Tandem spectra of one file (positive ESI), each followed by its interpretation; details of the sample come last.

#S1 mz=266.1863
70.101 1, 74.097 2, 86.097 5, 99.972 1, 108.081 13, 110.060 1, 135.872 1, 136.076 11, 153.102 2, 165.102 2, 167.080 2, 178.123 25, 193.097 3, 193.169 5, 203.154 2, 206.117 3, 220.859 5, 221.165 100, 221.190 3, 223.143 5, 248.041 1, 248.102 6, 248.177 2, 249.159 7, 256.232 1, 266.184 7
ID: Tentative composition C14H24N3O2+. Confidence 0.82. tR 0.9 min.
Annotated peaks: 86.097 C5H12N+ (C9H12N2O2 lost); 108.081 C7H10N+ (C7H14N2O2 lost); 136.076 C8H10NO+ (C6H14N2O lost); 178.123 C11H16NO+ (C3H8N2O lost); 221.165 C13H21N2O+ (CH3NO lost); 249.159 C14H21N2O2+ (NH3 lost); 266.184 precursor

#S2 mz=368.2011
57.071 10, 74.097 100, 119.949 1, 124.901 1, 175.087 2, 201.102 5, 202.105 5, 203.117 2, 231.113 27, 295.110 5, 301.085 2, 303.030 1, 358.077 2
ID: By mass alone: 74.097 C4H12N+. Tentative formulas, best first: C26H26NO+, score 0.19. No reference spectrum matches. tR 1.1 min.

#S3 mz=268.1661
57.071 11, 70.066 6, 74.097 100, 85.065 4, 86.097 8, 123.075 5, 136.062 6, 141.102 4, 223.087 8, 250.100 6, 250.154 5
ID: By mass alone: 86.097 C5H12N+, 70.066 C4H8N+. No formula scored well. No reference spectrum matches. tR 1.2 min.

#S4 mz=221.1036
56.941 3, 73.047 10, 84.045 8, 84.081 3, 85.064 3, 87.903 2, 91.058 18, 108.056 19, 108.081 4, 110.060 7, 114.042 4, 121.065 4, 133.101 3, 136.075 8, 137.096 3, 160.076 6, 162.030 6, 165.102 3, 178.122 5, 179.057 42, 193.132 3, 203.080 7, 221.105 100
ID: Precursor loses C3H6 to 179.057, C3H9N to 162.030. By mass alone: 110.060 C6H8NO+, 108.081 C7H10N+, 108.056 C5H6N3+, 84.081 C5H10N+, 84.045 C4H6NO+. No formula scored well. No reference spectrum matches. tR 1.2 min.

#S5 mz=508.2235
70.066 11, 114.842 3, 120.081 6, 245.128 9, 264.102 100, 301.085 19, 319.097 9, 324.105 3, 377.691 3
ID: By mass alone: 120.081 C8H10N+. Tentative formulas, best first: C31H30N3O4+, score 0.49. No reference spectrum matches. tR 1.9 min.

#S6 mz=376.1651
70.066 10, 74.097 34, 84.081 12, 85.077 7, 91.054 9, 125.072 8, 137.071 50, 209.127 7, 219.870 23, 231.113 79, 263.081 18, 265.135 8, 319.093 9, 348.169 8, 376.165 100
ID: By mass alone: 137.071 C7H9N2O+, 91.054 C7H7+, 85.077 C4H9N2+, 84.081 C5H10N+, 74.097 C4H12N+. Tentative formulas, best first: C14H26N5O5S+, score 0.43. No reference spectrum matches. tR 2.2 min.

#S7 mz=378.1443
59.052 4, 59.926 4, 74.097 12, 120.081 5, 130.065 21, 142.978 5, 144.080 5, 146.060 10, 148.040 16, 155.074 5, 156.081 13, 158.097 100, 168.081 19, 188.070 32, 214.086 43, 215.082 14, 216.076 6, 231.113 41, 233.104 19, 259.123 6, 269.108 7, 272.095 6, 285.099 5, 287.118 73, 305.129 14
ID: By mass alone: 158.097 C11H12N+, 146.060 C9H8NO+, 130.065 C9H8N+, 120.081 C8H10N+. No formula scored well. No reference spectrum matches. tR 2.3 min.

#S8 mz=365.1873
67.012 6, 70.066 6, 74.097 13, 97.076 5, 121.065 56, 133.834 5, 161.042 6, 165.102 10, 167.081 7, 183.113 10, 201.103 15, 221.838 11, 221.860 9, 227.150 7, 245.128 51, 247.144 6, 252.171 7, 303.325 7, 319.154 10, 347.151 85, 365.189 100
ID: By mass alone: 165.102 C9H13N2O+, 121.065 C8H9O+, 97.076 C5H9N2+, 70.066 C4H8N+. No formula scored well. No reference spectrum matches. tR 2.5 min.

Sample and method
Sample origin: Bacillus subtilis
This injection: treatment: sulfadimethoxine
Data set: ChemProp2-Xenobiotic Metabolism
Tags: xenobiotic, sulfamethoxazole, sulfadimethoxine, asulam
